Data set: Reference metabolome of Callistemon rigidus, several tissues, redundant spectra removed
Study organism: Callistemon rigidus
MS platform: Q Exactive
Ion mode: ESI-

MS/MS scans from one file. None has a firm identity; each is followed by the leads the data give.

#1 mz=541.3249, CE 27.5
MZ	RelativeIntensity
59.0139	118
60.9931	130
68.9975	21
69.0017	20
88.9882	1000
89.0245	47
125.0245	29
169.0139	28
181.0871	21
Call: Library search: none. Ranked ion formulas (unconfirmed): C26H45N4O8- (score 0.13, explains 73%). Fragments with one fitting formula: 59.0139 C2H3O2-.

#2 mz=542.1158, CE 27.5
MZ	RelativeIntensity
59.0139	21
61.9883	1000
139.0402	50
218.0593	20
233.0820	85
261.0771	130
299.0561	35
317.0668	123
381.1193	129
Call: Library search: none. Ranked ion formulas (unconfirmed): C22H24NO15- (score 0.84, explains 93%); C23H28NO10S2- (score 0.14, explains 98%). If C22H24NO15-: fragments: 381.1193 C18H21O9-, 317.0668 C16H13O7-, 261.0771 C14H13O5-, 233.0820 C13H13O4-, 139.0402 C7H7O3-.

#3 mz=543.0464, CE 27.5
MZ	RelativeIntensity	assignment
88.9881	342	C2HO4-
151.0038	169
255.0305	187
271.0249	580
300.0276	802	C15H8O7-•
301.0348	422	C15H9O7-
316.0222	717	C15H8O8-•
317.0294	169
463.0887	1000	C21H19O12- (SO3 lost)
543.0433	615	C21H19O15S- (precursor)
Call: Tentative composition C21H19O15S-.

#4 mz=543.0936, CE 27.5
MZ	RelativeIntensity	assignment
151.0036	44
199.0409	73	C12H7O3-
226.0269	33
227.0339	57
243.0302	107	C13H7O5-
255.0296	54
271.0250	681
299.0198	1000
300.0270	216	C15H8O7-•
301.0343	40
Call: Likely formula C29H20O11 ([M-H]-, ion C29H19O11-).

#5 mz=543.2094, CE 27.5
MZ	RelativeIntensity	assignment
59.0138	137	C2H3O2-
71.0139	70	C3H3O2-
139.0039	164
140.0117	1000	C6H4O4-•
155.0351	598	C7H7O4-
169.0142	74	C7H5O5-
183.1026	92	C10H15O3-
225.1127	109	C12H17O4-
243.1232	88	C12H19O5-
543.2069	772	C25H35O13- (precursor)
Call: Tentative composition C25H35O13-.

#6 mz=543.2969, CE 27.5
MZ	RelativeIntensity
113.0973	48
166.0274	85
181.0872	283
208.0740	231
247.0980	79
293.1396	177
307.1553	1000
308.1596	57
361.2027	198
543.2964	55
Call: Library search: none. Ranked ion formulas (unconfirmed): C31H43O8- (score 0.88, explains 90%). Top candidate: [M-H]- of C31H44O8. If C31H43O8-: fragments: 361.2027 C21H29O5-, 307.1553 C17H23O5-, 293.1396 C16H21O5-, 247.0980 C14H15O4-, 181.0872 C10H13O3-, 113.0973 C7H13O-.

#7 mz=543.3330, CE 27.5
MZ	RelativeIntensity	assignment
59.0138	1000	C2H3O2-
72.9931	461	C2HO3-
125.0975	301	C8H13O-
439.3211	554	C29H43O3-
457.3171	459
469.3294	790
471.3455	859
485.3235	339
515.3375	582	C31H47O6- (CO lost)
525.3224	389	C32H45O6- (H2O lost)
Call: Tentative composition C32H47O7-.

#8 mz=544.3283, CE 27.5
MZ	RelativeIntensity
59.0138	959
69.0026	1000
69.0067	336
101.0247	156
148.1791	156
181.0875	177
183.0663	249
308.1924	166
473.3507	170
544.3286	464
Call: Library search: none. Formula: undetermined. Fragments with one fitting formula: 101.0247 C4H5O3-, 59.0138 C2H3O2-.

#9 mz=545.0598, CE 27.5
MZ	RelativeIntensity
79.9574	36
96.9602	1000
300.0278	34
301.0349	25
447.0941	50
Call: Likely inorganic or metal-containing ion.

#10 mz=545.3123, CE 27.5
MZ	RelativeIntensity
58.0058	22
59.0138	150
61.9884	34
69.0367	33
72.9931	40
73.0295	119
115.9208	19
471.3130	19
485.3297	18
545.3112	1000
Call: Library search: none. Formula: undetermined. Precursor loses C2H2O3 to 471.3130. Fragments with one fitting formula: 73.0295 C3H5O2-, 72.9931 C2HO3-, 59.0138 C2H3O2-.

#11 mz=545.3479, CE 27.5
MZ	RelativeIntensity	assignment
59.0139	78	C2H3O2-
78.9590	53
152.9959	36
189.1290	22	C13H17O-
191.1441	184	C13H19O-
193.1593	47	C13H21O-
237.1498	280	C14H21O3-
483.3511	88
501.3560	88
545.3485	1000	C32H49O7- (precursor)
Call: Tentative composition C32H49O7-.

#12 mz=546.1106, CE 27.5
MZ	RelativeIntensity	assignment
68.9942	168
123.0091	49
125.0246	240	C6H5O3-
139.0402	453	C7H7O3-
169.0144	282	C7H5O5-
169.0508	770	C8H9O4-
313.0566	110	C13H13O9-
331.1051	104	C14H19O9-
483.1151	1000
484.1152	64
Call: Tentative composition C21H24NO16-.

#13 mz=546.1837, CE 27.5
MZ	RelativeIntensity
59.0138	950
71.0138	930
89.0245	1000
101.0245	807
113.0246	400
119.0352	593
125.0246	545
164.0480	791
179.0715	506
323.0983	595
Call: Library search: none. Ranked ion formulas (unconfirmed): C23H32NO14- (score 0.83, explains 96%). If C23H32NO14-: assigned ions: 323.0983 C12H19O10-, 179.0715 C10H11O3-, 125.0246 C6H5O3-, 119.0352 C4H7O4-, 113.0246 C5H5O3-, 101.0245 C4H5O3-, 89.0245 C3H5O3-, 71.0138 C3H3O2-, 59.0138 C2H3O2-.

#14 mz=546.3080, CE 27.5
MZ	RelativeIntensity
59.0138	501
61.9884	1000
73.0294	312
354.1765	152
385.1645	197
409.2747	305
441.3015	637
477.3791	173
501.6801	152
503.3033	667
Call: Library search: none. Ranked ion formulas (unconfirmed): C30H44NO8- (score 0.74, explains 63%). If C30H44NO8-: assigned ions: 503.3033 C29H43O7-, 441.3015 C28H41O4-, 409.2747 C27H37O3-, 73.0294 C3H5O2-, 59.0138 C2H3O2-. Precursor loses HNCO to 503.3033.

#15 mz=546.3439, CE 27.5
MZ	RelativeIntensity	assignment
51.0473	124
59.0138	667	C2H3O2-
61.9884	768
398.7106	142
457.1794	148
546.3440	1000	C31H48NO7- (precursor)
Call: Tentative composition C31H48NO7-.

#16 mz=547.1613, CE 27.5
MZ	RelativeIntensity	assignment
59.0138	240	C2H3O2-
61.9883	91
385.0338	52
399.0526	57
413.0284	210
427.0451	180
428.0536	265
442.0699	127	C25H14O8-•
443.0777	331	C25H15O8-
547.1609	1000	C30H27O10- (precursor)
Call: Tentative composition C30H27O10-.

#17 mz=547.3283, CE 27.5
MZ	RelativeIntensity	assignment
58.0059	16
59.0138	168	C2H3O2-
61.9883	68
72.9931	148	C2HO3-
73.0295	125	C3H5O2-
183.1029	20	C10H15O3-
311.2239	30	C18H31O4-
455.3171	77	C29H43O4- (C2H4O4 lost)
475.3444	21	C29H47O5- (C2O3 lost)
547.3290	1000	C31H47O8- (precursor)
Call: Tentative composition C31H47O8-.

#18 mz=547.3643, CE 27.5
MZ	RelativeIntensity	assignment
59.0138	1000	C2H3O2-
61.9883	71
69.0726	37
547.3589	20	C32H51O7- (precursor)
Call: Likely formula C32H52O7 ([M-H]-, ion C32H51O7-).

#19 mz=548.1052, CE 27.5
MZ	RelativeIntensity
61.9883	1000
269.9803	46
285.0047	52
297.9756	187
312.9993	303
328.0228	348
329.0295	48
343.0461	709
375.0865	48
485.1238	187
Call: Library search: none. Ranked ion formulas (unconfirmed): C16H28N3O14P2- (score 0.79, explains 86%). If C16H28N3O14P2-: assigned ions: 375.0865 C15H20O9P-, 343.0461 C9H17N2O8P2-, 312.9993 C7H11N2O8P2-, 269.9803 C9H5NO7P-.

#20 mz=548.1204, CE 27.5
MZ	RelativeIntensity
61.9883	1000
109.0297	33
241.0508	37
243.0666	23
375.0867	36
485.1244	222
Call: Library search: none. Ranked ion formulas (unconfirmed): C28H22NO11- (score 0.80, explains 95%).

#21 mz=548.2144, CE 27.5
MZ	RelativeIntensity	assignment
59.0139	391	C2H3O2-
71.0139	266	C3H3O2-
73.0295	126	C3H5O2-
89.0244	148	C3H5O3-
136.0167	288	C7H4O3-•
137.0245	196	C7H5O3-
151.0398	360	C8H7O3-
313.0336	150
343.0840	150	C18H15O7-
343.1549	1000	C20H23O5-
Call: Tentative composition C27H34NO11-.

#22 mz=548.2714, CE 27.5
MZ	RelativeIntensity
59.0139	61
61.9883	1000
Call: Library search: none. Ranked ion formulas (unconfirmed): C25H42NO12- (score 0.84, explains 81%). Fragments with one fitting formula: 59.0139 C2H3O2-.

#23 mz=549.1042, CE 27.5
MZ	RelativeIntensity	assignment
59.0139	21
61.9884	49
77.0396	20
121.0297	1000	C7H5O2-
165.0194	502	C8H5O4-
181.0662	27
197.0608	20
417.0981	23
549.1045	246	C28H21O12- (precursor)
Call: [M-H]- of C28H22O12; a weak lead is O=C(O)c1ccc(C(=O)OCCOC(=O)c2ccc(C(=O)OCCOC(=O)c3ccc(C(=O)O)cc3)cc2)cc1 or something close to it.
Ranked candidates for C28H22O12 [M-H]-: 0.38 O=C(O)c1ccc(C(=O)OCCOC(=O)c2ccc(C(=O)OCCOC(=O)c3ccc(C(=O)O)cc3)cc2)cc1; 0.62 none of these

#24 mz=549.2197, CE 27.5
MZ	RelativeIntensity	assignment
59.0138	86	C2H3O2-
71.0139	65	C3H3O2-
89.0245	53	C3H5O3-
91.0190	131
94.9809	64
123.0454	357	C7H7O2-
125.0246	64	C6H5O3-
152.0116	57
167.0351	1000	C8H7O4-
169.0149	58	C7H5O5-
Call: Tentative composition C24H37O14-.

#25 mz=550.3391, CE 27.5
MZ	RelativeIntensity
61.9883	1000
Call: Tentative composition C30H48NO8-.

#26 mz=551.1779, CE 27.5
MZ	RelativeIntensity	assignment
82.9542	987
125.0247	704	C6H5O3-
134.0375	470	C8H6O2-•
150.0325	887	C8H6O3-•
165.0559	945	C9H9O3-
193.0508	1000	C10H9O4-
195.0664	675	C10H11O4-
235.0613	403	C12H11O5-
289.0717	406	C15H13O6-
389.1646	448
Call: Tentative composition C26H31O13-.

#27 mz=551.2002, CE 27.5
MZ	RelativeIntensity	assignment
59.0139	1000	C2H3O2-
71.0139	625	C3H3O2-
85.0296	225	C4H5O2-
89.0245	295	C3H5O3-
101.0246	488	C4H5O3-
103.0402	406	C4H7O3-
125.0246	553	C6H5O3-
153.0195	377	C7H5O4-
163.0615	388	C6H11O5-
307.1042	283	C12H19O9-
Call: [M+CH3COO]- of C21H32O13; a weak lead is COc1cc(OC2OC(COC3OC(C)C(O)C(O)C3O)C(O)C(O)C2O)cc(OC)c1OC or something close to it.
Ranked candidates for C21H32O13 [M+CH3COO]-: 0.23 COc1cc(OC2OC(COC3OC(C)C(O)C(O)C3O)C(O)C(O)C2O)cc(OC)c1OC; 0.77 none of these

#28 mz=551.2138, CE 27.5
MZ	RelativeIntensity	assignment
59.0138	248	C2H3O2-
71.0139	147	C3H3O2-
101.0246	118	C4H5O3-
311.0942	97
503.1569	164	C25H27O11- (C2H8O lost)
518.1788	145	C26H30O11-•
521.2030	941	C26H33O11- (CH2O lost)
522.2064	82
533.2028	1000	C27H33O11- (H2O lost)
534.2104	94
Call: [M-H]- of C27H36O12; a weak lead is COc1cc(C2Oc3c(OC)cc(CCCOC4OC(CO)C(O)C(O)C4O)cc3C2CO)cc(OC)c1O or something close to it.
Ranked candidates for C27H36O12 [M-H]-: 0.26 COc1cc(C2Oc3c(OC)cc(CCCOC4OC(CO)C(O)C(O)C4O)cc3C2CO)cc(OC)c1O; 0.74 none of these

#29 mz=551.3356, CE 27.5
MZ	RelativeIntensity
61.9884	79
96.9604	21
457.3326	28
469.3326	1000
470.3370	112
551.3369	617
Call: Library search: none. Formula: undetermined.

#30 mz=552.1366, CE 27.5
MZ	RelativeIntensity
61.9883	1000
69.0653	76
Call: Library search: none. Ranked ion formulas (unconfirmed): C24H26NO14- (score 0.81, explains 62%).

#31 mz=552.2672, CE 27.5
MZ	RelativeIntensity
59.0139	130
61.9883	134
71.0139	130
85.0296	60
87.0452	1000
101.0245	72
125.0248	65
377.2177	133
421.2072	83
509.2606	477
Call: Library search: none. Ranked ion formulas (unconfirmed): C24H42NO13- (score 0.80, explains 93%). If C24H42NO13-: main product ions: 509.2606 C23H41O12-, 421.2072 C19H33O10-, 377.2177 C18H33O8-, 125.0248 C6H5O3-, 101.0245 C4H5O3-, 87.0452 C4H7O2-, 85.0296 C4H5O2-, 71.0139 C3H3O2-, 59.0139 C2H3O2-.

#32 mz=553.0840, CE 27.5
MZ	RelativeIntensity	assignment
125.0246	185	C6H5O3-
137.0245	126	C7H5O3-
169.0141	136	C7H5O5-
180.0788	88
271.0240	261
287.0197	141
316.0224	725	C15H8O8-•
317.0291	155
391.1787	389
463.0892	1000	C21H19O12- (C2H2O4 lost)
Call: Tentative composition C23H21O16-.

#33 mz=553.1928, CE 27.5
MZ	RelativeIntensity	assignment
107.0140	98
125.0246	689	C6H5O3-
166.0636	99
169.0144	1000	C7H5O5-
181.0871	113	C10H13O3-
211.0249	106	C9H7O6-
271.0461	388	C11H11O8-
313.0567	706	C13H13O9-
331.0674	132	C13H15O10-
553.1927	533	C26H33O13- (precursor)
Call: [M-H]- of C26H34O13; a weak lead is CC(C=CC1(O)C2(C)COC1(C)CC(=O)C2)OC1OC(COC(=O)c2cc(O)c(O)c(O)c2)C(O)C(O)C1O or something close to it.
Ranked candidates for C26H34O13 [M-H]-: 0.34 CC(C=CC1(O)C2(C)COC1(C)CC(=O)C2)OC1OC(COC(=O)c2cc(O)c(O)c(O)c2)C(O)C(O)C1O; 0.66 none of these

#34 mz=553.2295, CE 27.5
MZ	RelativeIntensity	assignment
59.0129	119
61.9874	277
71.0129	124
101.0245	146	C4H5O3-
181.0508	126	C9H9O4-
196.0741	166	C10H12O4-•
197.0821	106	C10H13O4-
211.0977	272	C11H15O4-
373.1504	1000	C17H25O9-
553.2308	186	C27H37O12- (precursor)
Call: Tentative composition C27H37O12-.
